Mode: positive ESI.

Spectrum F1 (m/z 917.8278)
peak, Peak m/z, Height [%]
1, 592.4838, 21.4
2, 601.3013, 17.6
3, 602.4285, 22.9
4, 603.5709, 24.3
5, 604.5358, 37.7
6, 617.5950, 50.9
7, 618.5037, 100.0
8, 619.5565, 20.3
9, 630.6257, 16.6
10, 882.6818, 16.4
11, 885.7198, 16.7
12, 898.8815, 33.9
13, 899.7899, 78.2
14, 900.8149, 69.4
Tentative composition C57H109N2O6+. A better scan would help confirm this. Retention time: 1684 s.

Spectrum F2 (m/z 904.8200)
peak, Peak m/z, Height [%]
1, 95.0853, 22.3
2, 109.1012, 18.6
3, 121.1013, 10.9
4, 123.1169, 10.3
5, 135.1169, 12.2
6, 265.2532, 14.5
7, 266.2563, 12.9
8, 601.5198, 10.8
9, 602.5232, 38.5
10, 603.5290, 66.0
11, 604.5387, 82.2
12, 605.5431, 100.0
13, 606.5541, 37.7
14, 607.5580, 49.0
Tentative composition C57H108NO6+. The selected precursor is its M+2 isotope peak. Retention time: 1684 s.

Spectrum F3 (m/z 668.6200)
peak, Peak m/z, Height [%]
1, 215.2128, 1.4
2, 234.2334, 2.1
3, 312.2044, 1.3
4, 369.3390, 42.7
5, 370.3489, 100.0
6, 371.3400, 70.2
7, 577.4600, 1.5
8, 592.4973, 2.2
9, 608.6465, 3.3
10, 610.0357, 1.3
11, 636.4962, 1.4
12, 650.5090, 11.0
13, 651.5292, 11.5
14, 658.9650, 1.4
Tentative composition C41H82NO5+. A better scan would help confirm this. Retention time: 1689 s.

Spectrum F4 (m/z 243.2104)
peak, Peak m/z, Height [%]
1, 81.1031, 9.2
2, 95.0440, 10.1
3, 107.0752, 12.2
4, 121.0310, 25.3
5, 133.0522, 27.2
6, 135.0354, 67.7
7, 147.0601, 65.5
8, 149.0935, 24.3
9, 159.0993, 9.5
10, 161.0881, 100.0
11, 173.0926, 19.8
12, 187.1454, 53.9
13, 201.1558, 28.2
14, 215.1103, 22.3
The ion is C18H27+. A better scan would help confirm this. Much of the strong signal is not assigned to this ion. Retention time: 1694 s.

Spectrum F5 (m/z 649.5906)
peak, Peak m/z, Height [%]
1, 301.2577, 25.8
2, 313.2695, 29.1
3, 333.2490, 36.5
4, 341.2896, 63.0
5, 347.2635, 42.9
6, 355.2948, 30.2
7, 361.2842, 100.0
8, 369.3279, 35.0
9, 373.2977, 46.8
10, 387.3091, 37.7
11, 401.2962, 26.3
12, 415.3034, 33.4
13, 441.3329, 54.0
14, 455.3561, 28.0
Tentative composition C45H77O2+. A better scan would help confirm this. Much of the strong signal is not assigned to this ion. Retention time: 1695 s.

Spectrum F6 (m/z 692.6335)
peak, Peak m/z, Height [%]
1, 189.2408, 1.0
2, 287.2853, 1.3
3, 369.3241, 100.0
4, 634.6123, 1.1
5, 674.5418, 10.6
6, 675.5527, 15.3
Tentative composition C47H82NO2+. This ion alone may not settle the call. Much of the strong signal is not assigned to this ion. Retention time: 1698 s.

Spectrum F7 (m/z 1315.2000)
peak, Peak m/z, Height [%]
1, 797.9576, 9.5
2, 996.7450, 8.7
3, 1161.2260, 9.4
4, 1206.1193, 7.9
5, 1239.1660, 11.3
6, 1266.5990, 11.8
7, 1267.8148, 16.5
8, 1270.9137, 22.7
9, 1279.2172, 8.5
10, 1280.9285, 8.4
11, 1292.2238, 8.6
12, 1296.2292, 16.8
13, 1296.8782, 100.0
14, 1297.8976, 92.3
The ion is C90H156NO4+. This ion alone may not settle the call. Much of the strong signal is not assigned to this ion. Retention time: 1700 s.

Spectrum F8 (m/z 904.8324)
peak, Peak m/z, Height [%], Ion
1, 577.4807, 8.4, 
2, 603.6276, 53.3, 
3, 605.5003, 100.0, C37H67NO5+•
4, 631.5134, 9.0, 
5, 887.7107, 10.7, 
Tentative composition C57H110NO6+. Confidence 0.85. Retention time: 1701 s.

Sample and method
Species: Homo sapiens
Instrument: LTQ Velos ETD
Preparation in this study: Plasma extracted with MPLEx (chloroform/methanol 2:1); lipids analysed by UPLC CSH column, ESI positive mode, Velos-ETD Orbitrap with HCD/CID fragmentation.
Method: LC-MS/MS lipidomics, positive mode
Material: blood plasma
Clinical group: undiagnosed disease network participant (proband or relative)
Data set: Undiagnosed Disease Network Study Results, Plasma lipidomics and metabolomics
